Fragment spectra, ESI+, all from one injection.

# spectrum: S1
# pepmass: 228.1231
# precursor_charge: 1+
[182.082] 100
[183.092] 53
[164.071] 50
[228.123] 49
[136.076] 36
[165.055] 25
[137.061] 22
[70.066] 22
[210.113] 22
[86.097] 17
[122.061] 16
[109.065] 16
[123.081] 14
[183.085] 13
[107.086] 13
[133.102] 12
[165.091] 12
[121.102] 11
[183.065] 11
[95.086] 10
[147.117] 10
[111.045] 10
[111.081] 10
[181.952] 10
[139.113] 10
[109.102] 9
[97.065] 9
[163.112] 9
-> Likely formula C11H17NO4 ([M+H]+, ion C11H18NO4+). It comes off at 141 s.
Peak formulas, by exact mass: 70.066 C4H8N+; 86.097 C5H12N+; 95.086 C7H11+; 97.065 C6H9O+; 107.086 C8H11+; 109.065 C7H9O+; 109.102 C8H13+; 111.045 C6H7O2+; 111.081 C7H11O+; 121.102 C9H13+; 122.061 C7H8NO+; 123.081 C8H11O+; 133.102 C10H13+ loss of CH5NO4; 136.076 C8H10NO+ loss of C3H8O3; 137.061 C8H9O2+ loss of C3H9NO2; 139.113 C9H15O+ loss of C2H3NO3; 164.071 C9H10NO2+ loss of C2H8O2; 165.055 C9H9O3+ loss of C2H9NO; 165.091 C10H13O2+ loss of CH5NO2; 182.082 C9H12NO3+ loss of C2H6O; 183.065 C9H11O4+ loss of C2H7N; 210.113 C11H16NO3+ loss of H2O; 228.123 precursor

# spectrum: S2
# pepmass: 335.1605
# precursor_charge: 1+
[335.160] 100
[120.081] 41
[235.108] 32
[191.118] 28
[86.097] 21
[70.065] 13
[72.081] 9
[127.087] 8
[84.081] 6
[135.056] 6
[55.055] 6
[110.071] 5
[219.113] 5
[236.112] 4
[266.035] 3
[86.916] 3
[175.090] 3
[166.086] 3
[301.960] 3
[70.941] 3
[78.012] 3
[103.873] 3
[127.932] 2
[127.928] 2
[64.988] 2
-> The ion is C17H23N2O5+. A better scan would help confirm this. It comes off at 141 s.
Peak formulas, by exact mass: 55.055 C4H7+; 64.988 HO4+; 70.065 C4H8N+; 72.081 C4H10N+; 84.081 C5H10N+; 86.097 C5H12N+; 120.081 C8H10N+; 127.087 C6H11N2O+; 135.056 C7H7N2O+; 166.086 C9H12NO2+; 191.118 C11H15N2O+; 219.113 C12H15N2O2+; 235.108 C12H15N2O3+; 335.160 precursor

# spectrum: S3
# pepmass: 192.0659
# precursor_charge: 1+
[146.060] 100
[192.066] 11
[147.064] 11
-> [M+H]+ of C10H9NO3; best candidate, uncertain: 5-hydroxyindole-3-acetic acid, O=C(O)Cc1c[nH]c2ccc(O)cc12. It comes off at 142 s.
Peak formulas, by exact mass: 146.060 C9H8NO+ loss of CH2O2; 192.066 precursor
Chance of each structure for C10H9NO3 [M+H]+: 5-hydroxyindole-3-acetic acid, O=C(O)Cc1c[nH]c2ccc(O)cc12 (0.52); (2-oxo-2,3-dihydro-1H-indol-3-yl)acetic acid, O=C(O)CC1C(O)=Nc2ccccc21 (0.04); none of these (0.44)

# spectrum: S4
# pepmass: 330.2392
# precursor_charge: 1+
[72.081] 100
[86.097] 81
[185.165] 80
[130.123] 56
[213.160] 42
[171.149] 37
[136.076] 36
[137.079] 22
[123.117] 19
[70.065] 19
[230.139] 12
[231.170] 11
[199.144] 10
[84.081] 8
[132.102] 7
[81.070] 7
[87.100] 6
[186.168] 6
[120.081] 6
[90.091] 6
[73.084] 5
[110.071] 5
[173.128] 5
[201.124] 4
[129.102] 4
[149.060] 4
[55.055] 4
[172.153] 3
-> Likely formula C16H31N3O4 ([M+H]+, ion C16H32N3O4+). It comes off at 143 s.
Peak formulas, by exact mass: 70.065 C4H8N+; 72.081 C4H10N+; 81.070 C6H9+; 84.081 C5H10N+; 86.097 C5H12N+; 90.091 C4H12NO+; 110.071 C5H8N3+; 120.081 C8H10N+; 123.117 C9H15+; 129.102 C6H13N2O+; 130.123 C7H16NO+; 132.102 C6H14NO2+; 136.076 C8H10NO+; 149.060 C9H9O2+; 171.149 C9H19N2O+; 173.128 C8H17N2O2+; 185.165 C10H21N2O+; 199.144 C10H19N2O2+; 201.124 C9H17N2O3+; 213.160 C11H21N2O2+; 230.139 C11H20NO4+; 231.170 C11H23N2O3+ loss of C5H9NO
Chance of each structure for C16H31N3O4 [M+H]+: Leu-Val-Val, CC(C)CC(N)C(=O)NC(C(=O)NC(C(=O)O)C(C)C)C(C)C (0.11); Ile-Val-Val, CCC(C)C(N)C(=O)NC(C(=O)NC(C(=O)O)C(C)C)C(C)C (0.05); Val-Ile-Val, CCC(C)C(NC(=O)C(N)C(C)C)C(=O)NC(C(=O)O)C(C)C (0.05); Val-Leu-Val, CC(C)CC(NC(=O)C(N)C(C)C)C(=O)NC(C(=O)O)C(C)C (0.03); none of these (0.76)

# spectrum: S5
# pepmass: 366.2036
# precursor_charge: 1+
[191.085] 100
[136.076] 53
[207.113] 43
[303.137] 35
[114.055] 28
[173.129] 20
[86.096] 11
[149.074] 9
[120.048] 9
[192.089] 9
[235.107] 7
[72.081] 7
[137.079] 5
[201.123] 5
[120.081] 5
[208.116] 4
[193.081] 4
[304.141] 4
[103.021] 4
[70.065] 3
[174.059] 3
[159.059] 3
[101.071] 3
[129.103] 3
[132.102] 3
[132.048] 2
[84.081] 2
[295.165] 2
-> Ion formula probably C18H28N3O5+. A better scan would help confirm this. It comes off at 143 s.
Peak formulas, by exact mass: 72.081 C4H10N+; 86.096 C5H12N+; 114.055 C5H8NO2+; 120.081 C8H10N+; 136.076 C8H10NO+; 173.129 C8H17N2O2+; 191.085 C15H11+; 201.123 C9H17N2O3+; 207.113 C11H15N2O2+; 235.107 C12H15N2O3+

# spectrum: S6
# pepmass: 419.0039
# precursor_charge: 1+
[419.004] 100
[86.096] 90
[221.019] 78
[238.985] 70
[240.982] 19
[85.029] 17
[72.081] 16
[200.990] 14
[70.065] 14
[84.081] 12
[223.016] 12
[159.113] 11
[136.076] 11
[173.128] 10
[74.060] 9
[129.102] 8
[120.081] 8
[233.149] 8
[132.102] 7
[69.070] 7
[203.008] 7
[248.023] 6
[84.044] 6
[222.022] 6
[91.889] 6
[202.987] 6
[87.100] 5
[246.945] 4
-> By mass alone: 173.128 C8H17N2O2+, 159.113 C7H15N2O2+, 136.076 C8H10NO+, 132.102 C6H14NO2+, 129.102 C6H13N2O+, 120.081 C8H10N+, 86.096 C5H12N+, 85.029 C4H5O2+, 84.081 C5H10N+, 84.044 C4H6NO+, 74.060 C3H8NO+, 72.081 C4H10N+, 70.065 C4H8N+, 69.070 C5H9+. Commonly read as 86.096 (leucine or isoleucine immonium), 70.065 (proline immonium), though other structures fit. It comes off at 144 s.

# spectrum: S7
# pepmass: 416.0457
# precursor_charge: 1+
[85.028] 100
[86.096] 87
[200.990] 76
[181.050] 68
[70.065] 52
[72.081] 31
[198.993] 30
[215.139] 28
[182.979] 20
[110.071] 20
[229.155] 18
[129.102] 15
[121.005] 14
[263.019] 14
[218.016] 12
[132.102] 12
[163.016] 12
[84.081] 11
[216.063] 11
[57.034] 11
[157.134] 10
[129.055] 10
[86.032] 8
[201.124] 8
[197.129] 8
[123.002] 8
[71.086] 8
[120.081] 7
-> Ion formula probably C12H23Cl3NO8+. The selected precursor is its M+2 isotope peak. It comes off at 144 s.

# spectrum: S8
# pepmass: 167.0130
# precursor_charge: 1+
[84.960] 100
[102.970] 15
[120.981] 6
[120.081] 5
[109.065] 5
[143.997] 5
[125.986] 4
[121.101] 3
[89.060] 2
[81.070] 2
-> Reads as inorganic or metal-containing ion. It comes off at 145 s.

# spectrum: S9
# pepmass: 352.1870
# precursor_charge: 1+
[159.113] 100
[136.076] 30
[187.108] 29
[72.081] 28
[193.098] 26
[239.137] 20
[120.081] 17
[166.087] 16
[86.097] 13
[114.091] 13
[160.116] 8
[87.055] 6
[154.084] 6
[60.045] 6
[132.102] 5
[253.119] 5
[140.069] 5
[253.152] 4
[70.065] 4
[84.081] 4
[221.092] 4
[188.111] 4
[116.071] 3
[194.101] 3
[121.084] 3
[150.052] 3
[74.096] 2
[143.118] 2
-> Tentatively Val-Ser-Phe, CC(C)C(N)C(=O)NC(CO)C(=O)NC(Cc1ccccc1)C(=O)O or a related isomer (C17H25N3O5, [M+H]+). It comes off at 145 s.
Peak formulas, by exact mass: 60.045 C2H6NO+; 70.065 C4H8N+; 72.081 C4H10N+; 84.081 C5H10N+; 86.097 C5H12N+; 87.055 C3H7N2O+; 114.091 C6H12NO+; 120.081 C8H10N+; 132.102 C6H14NO2+; 136.076 C8H10NO+; 159.113 C7H15N2O2+; 166.087 C9H12NO2+; 187.108 C8H15N2O3+; 193.098 C10H13N2O2+; 221.092 C11H13N2O3+; 253.119 C12H17N2O4+ loss of C5H9NO
Chance of each structure for C17H25N3O5 [M+H]+: Val-Ser-Phe, CC(C)C(N)C(=O)NC(CO)C(=O)NC(Cc1ccccc1)C(=O)O (0.69); Ser-Val-Phe, CC(C)C(NC(=O)C(N)CO)C(=O)NC(Cc1ccccc1)C(=O)O (0.04); none of these (0.27)

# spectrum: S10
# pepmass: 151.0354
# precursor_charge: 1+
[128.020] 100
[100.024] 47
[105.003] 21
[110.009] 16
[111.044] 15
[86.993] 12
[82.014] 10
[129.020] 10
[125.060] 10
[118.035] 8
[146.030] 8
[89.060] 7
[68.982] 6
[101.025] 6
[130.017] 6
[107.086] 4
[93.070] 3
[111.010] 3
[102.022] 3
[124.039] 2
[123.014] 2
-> Likely magnesium adduct ion: MgC5H7N2O2+. It comes off at 145 s.

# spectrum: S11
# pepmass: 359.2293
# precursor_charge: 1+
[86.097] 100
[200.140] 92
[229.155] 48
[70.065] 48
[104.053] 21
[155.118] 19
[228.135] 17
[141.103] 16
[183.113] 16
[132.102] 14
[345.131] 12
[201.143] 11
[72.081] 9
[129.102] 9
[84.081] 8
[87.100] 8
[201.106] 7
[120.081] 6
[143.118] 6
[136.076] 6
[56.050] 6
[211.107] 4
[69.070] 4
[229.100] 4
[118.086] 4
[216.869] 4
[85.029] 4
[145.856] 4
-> Tentatively Asn-Leu-Ile, CCC(C)C(NC(=O)C(CC(C)C)NC(=O)C(N)CC(N)=O)C(=O)O or a related isomer (C16H30N4O5, [M+H]+). Likely class: Polypeptides. It comes off at 146 s.
Peak formulas, by exact mass: 56.050 C3H6N+; 69.070 C5H9+; 70.065 C4H8N+; 72.081 C4H10N+; 84.081 C5H10N+; 86.097 C5H12N+; 120.081 C8H10N+; 129.102 C6H13N2O+; 132.102 C6H14NO2+; 136.076 C8H10NO+; 141.103 C7H13N2O+; 143.118 C7H15N2O+; 155.118 C8H15N2O+; 183.113 C9H15N2O2+; 200.140 C9H18N3O2+; 228.135 C10H18N3O3+; 229.155 C11H21N2O3+

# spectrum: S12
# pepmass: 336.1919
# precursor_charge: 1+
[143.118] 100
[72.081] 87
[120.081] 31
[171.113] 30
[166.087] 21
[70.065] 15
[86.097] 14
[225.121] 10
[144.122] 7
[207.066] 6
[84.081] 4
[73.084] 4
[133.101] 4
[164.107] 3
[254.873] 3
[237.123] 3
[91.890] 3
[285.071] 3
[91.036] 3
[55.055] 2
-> Tentatively Ala-Val-Phe, CC(N)C(=O)NC(C(=O)NC(Cc1ccccc1)C(=O)O)C(C)C or a related isomer (C17H25N3O4, [M+H]+). It comes off at 147 s.
Peak formulas, by exact mass: 70.065 C4H8N+; 72.081 C4H10N+; 84.081 C5H10N+; 86.097 C5H12N+; 120.081 C8H10N+; 143.118 C7H15N2O+; 166.087 C9H12NO2+; 171.113 C8H15N2O2+; 207.066 C11H11O4+
Chance of each structure for C17H25N3O4 [M+H]+: Ala-Val-Phe, CC(N)C(=O)NC(C(=O)NC(Cc1ccccc1)C(=O)O)C(C)C (0.25); Val-Ala-Phe, CC(NC(=O)C(N)C(C)C)C(=O)NC(Cc1ccccc1)C(=O)O (0.07); none of these (0.68)

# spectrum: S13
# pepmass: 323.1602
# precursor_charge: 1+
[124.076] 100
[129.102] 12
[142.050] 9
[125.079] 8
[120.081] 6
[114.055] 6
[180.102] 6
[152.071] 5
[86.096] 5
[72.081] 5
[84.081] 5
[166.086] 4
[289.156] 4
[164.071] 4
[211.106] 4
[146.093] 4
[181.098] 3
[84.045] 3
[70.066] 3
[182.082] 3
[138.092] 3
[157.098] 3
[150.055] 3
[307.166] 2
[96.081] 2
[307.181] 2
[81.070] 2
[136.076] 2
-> Ion formula probably C16H23N2O5+. A better scan would help confirm this. It comes off at 148 s.
Peak formulas, by exact mass: 72.081 C4H10N+; 84.081 C5H10N+; 86.096 C5H12N+; 114.055 C5H8NO2+; 120.081 C8H10N+; 124.076 C7H10NO+; 129.102 C6H13N2O+; 142.050 C6H8NO3+; 152.071 C8H10NO2+; 166.086 C9H12NO2+; 180.102 C10H14NO2+

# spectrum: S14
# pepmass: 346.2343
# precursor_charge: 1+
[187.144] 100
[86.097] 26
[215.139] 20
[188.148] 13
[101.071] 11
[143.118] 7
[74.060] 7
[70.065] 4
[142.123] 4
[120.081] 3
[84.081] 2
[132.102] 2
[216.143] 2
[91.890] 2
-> Tentatively Thr-Leu-Ile, CCC(C)C(NC(=O)C(CC(C)C)NC(=O)C(N)C(C)O)C(=O)O or a related isomer (C16H31N3O5, [M+H]+). It comes off at 149 s.
Peak formulas, by exact mass: 70.065 C4H8N+; 74.060 C3H8NO+; 86.097 C5H12N+; 101.071 C4H9N2O+; 142.123 C8H16NO+; 143.118 C7H15N2O+; 187.144 C9H19N2O2+; 215.139 C10H19N2O3+
Chance of each structure for C16H31N3O5 [M+H]+: Thr-Ile-Ile, CCC(C)C(NC(=O)C(NC(=O)C(N)C(C)O)C(C)CC)C(=O)O (0.13); Thr-Ile-Leu, CCC(C)C(NC(=O)C(N)C(C)O)C(=O)NC(CC(C)C)C(=O)O (0.07); Thr-Leu-Ile, CCC(C)C(NC(=O)C(CC(C)C)NC(=O)C(N)C(C)O)C(=O)O (0.05); none of these (0.75)

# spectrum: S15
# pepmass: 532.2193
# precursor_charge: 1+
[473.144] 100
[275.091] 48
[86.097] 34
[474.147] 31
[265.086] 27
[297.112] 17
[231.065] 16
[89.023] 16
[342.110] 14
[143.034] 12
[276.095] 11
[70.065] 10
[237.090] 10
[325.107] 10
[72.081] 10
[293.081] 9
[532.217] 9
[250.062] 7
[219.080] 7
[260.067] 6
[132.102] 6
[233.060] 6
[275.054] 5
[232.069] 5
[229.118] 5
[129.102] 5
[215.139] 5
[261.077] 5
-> By mass alone: 143.034 C6H7O4+, 132.102 C6H14NO2+, 89.023 C3H5O3+, 86.097 C5H12N+, 72.081 C4H10N+, 70.065 C4H8N+. Commonly read as 86.097 (leucine or isoleucine immonium), though other structures fit. It comes off at 149 s.

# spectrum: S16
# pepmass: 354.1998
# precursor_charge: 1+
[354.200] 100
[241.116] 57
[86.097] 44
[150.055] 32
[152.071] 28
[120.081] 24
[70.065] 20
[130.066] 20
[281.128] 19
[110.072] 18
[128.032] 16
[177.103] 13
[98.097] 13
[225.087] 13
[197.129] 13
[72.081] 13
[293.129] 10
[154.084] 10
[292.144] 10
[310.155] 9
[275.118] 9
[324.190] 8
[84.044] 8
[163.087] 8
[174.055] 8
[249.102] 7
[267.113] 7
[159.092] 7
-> Ion formula probably C15H29N3NaO5+. Another ion of the same compound would help confirm this. It comes off at 149 s.
Peak formulas, by exact mass: 70.065 C4H8N+; 72.081 C4H10N+; 84.044 C4H6NO+; 86.097 C5H12N+; 98.097 C6H12N+; 110.072 C5H8N3+; 120.081 C8H10N+; 128.032 C3H7NNaO3+; 130.066 C9H8N+; 150.055 C8H8NO2+; 152.071 C8H10NO2+; 154.084 C6H13NNaO2+; 159.092 C10H11N2+; 163.087 C9H11N2O+; 174.055 C10H8NO2+; 177.103 C10H13N2O+; 197.129 C10H17N2O2+; 241.116 C9H18N2NaO4+; 324.190 C14H27N3NaO4+ loss of CH2O; 354.200 precursor

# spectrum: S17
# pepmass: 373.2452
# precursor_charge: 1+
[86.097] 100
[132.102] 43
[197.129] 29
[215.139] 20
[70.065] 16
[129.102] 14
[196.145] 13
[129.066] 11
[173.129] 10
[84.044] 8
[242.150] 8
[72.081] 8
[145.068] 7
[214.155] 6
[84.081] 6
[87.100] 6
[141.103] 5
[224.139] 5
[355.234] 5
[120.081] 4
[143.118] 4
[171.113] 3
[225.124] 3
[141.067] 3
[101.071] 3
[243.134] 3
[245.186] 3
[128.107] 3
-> Tentatively Gln-Leu-Ile, CCC(C)C(NC(=O)C(CC(C)C)NC(=O)C(N)CCC(N)=O)C(=O)O or a related isomer (C17H32N4O5, [M+H]+). It comes off at 150 s.
Peak formulas, by exact mass: 70.065 C4H8N+; 72.081 C4H10N+; 84.044 C4H6NO+; 84.081 C5H10N+; 86.097 C5H12N+; 120.081 C8H10N+; 129.066 C5H9N2O2+; 129.102 C6H13N2O+; 132.102 C6H14NO2+; 141.103 C7H13N2O+; 173.129 C8H17N2O2+; 196.145 C10H18N3O+; 197.129 C10H17N2O2+; 214.155 C10H20N3O2+; 215.139 C10H19N2O3+; 224.139 C11H18N3O2+; 242.150 C11H20N3O3+; 355.234 C17H31N4O4+ loss of H2O
Chance of each structure for C17H32N4O5 [M+H]+: Gln-Ile-Leu, CCC(C)C(NC(=O)C(N)CCC(N)=O)C(=O)NC(CC(C)C)C(=O)O (0.08); Gln-Leu-Ile, CCC(C)C(NC(=O)C(CC(C)C)NC(=O)C(N)CCC(N)=O)C(=O)O (0.05); Gln-Leu-Leu, CC(C)CC(NC(=O)C(CC(C)C)NC(=O)C(N)CCC(N)=O)C(=O)O (0.05); none of these (0.82)

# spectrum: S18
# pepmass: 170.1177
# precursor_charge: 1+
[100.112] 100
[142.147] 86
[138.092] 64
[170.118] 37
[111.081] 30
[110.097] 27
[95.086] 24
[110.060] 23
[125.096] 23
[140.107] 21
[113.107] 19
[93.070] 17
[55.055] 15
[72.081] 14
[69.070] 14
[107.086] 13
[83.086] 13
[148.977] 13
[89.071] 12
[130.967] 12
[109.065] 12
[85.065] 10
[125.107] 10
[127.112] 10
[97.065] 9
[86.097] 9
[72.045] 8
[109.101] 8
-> Likely formula C9H15NO2 ([M+H]+, ion C9H16NO2+). It comes off at 150 s.
Peak formulas, by exact mass: 55.055 C4H7+; 69.070 C5H9+; 72.045 C3H6NO+ loss of C6H10O; 72.081 C4H10N+ loss of C5H6O2; 83.086 C6H11+ loss of C3H5NO2; 85.065 C5H9O+ loss of C4H7NO; 86.097 C5H12N+ loss of C4H4O2; 93.070 C7H9+ loss of C2H7NO2; 95.086 C7H11+ loss of C2H5NO2; 97.065 C6H9O+ loss of C3H7NO; 100.112 C6H14N+ loss of C3H2O2; 107.086 C8H11+ loss of CH5NO2; 109.065 C7H9O+ loss of C2H7NO; 109.101 C8H13+ loss of CH3NO2; 110.060 C6H8NO+ loss of C3H8O; 110.097 C7H12N+ loss of C2H4O2; 111.081 C7H11O+ loss of C2H5NO; 125.096 C8H13O+ loss of CH3NO; 127.112 C8H15O+ loss of HNCO; 138.092 C8H12NO+ loss of CH4O; 140.107 C8H14NO+ loss of CH2O; 170.118 precursor

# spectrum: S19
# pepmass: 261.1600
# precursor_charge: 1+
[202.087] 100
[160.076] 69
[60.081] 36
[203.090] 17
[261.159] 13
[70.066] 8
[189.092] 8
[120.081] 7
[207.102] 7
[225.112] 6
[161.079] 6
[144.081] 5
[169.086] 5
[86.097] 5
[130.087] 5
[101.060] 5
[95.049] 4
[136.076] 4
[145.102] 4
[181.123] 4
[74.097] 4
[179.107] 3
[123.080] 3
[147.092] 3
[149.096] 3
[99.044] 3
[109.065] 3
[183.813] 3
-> [M]+ of C15H21N2O2; best candidate, uncertain: COC(=O)C(Cc1c[nH]c2ccccc12)[N+](C)(C)C. It comes off at 151 s.
Peak formulas, by exact mass: 60.081 C3H10N+; 70.066 C4H8N+; 86.097 C5H12N+; 95.049 C6H7O+; 101.060 C5H9O2+; 120.081 C8H10N+; 130.087 C6H12NO2+; 144.081 C10H10N+; 160.076 C10H10NO+; 189.092 C12H13O2+ loss of C3H8N2; 202.087 C12H12NO2+ loss of C3H9N; 261.159 precursor
Chance of each structure for C15H21N2O2 [M]+: COC(=O)C(Cc1c[nH]c2ccccc12)[N+](C)(C)C (0.69); none of these (0.31)
